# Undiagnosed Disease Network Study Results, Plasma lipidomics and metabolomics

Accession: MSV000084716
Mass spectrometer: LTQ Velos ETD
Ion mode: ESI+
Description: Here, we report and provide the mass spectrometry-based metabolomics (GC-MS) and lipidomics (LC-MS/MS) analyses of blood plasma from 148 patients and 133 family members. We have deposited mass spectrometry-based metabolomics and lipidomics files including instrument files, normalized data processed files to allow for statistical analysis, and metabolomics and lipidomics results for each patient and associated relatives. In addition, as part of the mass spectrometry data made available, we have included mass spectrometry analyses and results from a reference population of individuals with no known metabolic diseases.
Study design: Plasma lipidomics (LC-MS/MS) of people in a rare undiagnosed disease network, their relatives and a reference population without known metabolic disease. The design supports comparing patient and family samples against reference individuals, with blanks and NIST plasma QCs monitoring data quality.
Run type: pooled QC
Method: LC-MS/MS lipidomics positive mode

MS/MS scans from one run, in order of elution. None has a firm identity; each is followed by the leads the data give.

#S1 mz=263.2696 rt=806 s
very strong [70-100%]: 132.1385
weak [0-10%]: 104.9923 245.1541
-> Tentative composition C14H35N2O2+.
Peaks: m/z 132.1385 C7H18NO+

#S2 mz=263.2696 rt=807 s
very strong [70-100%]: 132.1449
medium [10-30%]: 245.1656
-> Tentative composition C14H35N2O2+. This scan alone may not settle the call. Much of the strong signal is not assigned to this ion.

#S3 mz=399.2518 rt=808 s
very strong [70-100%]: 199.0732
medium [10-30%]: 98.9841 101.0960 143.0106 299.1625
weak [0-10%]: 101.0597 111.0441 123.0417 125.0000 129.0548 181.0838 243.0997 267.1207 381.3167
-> [M+H]+ of C18H39O7P, probably Tri(butoxyethyl)phosphate, CCCCOCCOP(=O)(OCCOCCCC)OCCOCCCC. Class: Organic phosphoric acids and derivatives.
Chance of each structure for C18H39O7P [M+H]+: Tri(butoxyethyl)phosphate, CCCCOCCOP(=O)(OCCOCCCC)OCCOCCCC, p=0.89 | not listed, p=0.11
Peaks: m/z 98.9841 H4O4P+ | m/z 101.0597 C5H9O2+ | m/z 101.0960 C6H13O+ (*CCOCCCC) | m/z 111.0441 C6H7O2+ | m/z 125.0000 C2H6O4P+ | m/z 129.0548 C6H9O3+ | m/z 143.0106 C2H8O5P+ | m/z 199.0732 C6H16O5P+ | m/z 243.0997 C8H20O6P+ | m/z 299.1625 C12H28O6P+ (*OP(=O)(OCCOCCCC)OCCOCCCC)

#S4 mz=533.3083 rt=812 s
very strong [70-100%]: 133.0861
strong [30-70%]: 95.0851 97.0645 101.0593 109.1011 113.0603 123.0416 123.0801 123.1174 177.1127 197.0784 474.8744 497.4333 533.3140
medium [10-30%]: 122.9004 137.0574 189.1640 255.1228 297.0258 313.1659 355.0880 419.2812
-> Tentative composition C28H46NaO8+.
Peaks: m/z 95.0851 C7H11+ | m/z 97.0645 C6H9O+ | m/z 101.0593 C5H9O2+ | m/z 109.1011 C8H13+ | m/z 113.0603 C6H9O2+ | m/z 123.0416 C5H8NaO2+ | m/z 123.0801 C8H11O+ | m/z 123.1174 C9H15+ | m/z 137.0574 C6H10NaO2+ | m/z 189.1640 C14H21+ | m/z 197.0784 C8H14NaO4+ | m/z 255.1228 C13H19O5+ | m/z 313.1659 C16H25O6+ | m/z 419.2812 C25H39O5+ | m/z 533.3140 C28H46NaO8+ precursor

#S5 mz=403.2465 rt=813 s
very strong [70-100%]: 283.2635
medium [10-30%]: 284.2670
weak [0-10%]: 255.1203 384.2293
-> Candidate ion formulas, none certain: C24H35O5+ (53% of fragment height); C22H36NaO5+ (60% of fragment height). Top candidate: [M+H]+ of C24H34O5. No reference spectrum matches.

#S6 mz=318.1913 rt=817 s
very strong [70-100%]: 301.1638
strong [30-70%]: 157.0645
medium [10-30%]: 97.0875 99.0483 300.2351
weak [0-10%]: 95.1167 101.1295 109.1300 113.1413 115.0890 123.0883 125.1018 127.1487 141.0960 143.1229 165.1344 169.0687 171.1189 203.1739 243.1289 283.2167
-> C15H28NO6+; most likely C15H24O6 as [M+NH4]+. No structure assigned. This scan alone may not settle the call.
Peaks: m/z 127.1487 C9H19+ | m/z 157.0645 C11H9O+ | m/z 301.1638 C15H25O6+

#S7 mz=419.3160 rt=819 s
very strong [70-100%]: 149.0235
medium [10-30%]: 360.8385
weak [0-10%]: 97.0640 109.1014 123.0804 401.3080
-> C26H43O4+; most likely C26H42O4 as [M+H]+. No structure assigned.
Chance of each structure for C26H42O4 [M+H]+: Diisononyl phthalate, CC(C)CCCCCCOC(=O)c1ccccc1C(=O)OCCCCCCC(C)C, p=0.30 | Octyl decyl phthalate, CCCCCCCCCCOC(=O)c1ccccc1C(=O)OCCCCCCCC, p=0.04 | not listed, p=0.66
Peaks: m/z 97.0640 C6H9O+ | m/z 109.1014 C8H13+ | m/z 123.0804 C8H11O+ | m/z 149.0235 C8H5O3+

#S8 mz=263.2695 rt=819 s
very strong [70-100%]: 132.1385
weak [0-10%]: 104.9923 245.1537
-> Tentative composition C14H35N2O2+.
Peaks: m/z 132.1385 C7H18NO+
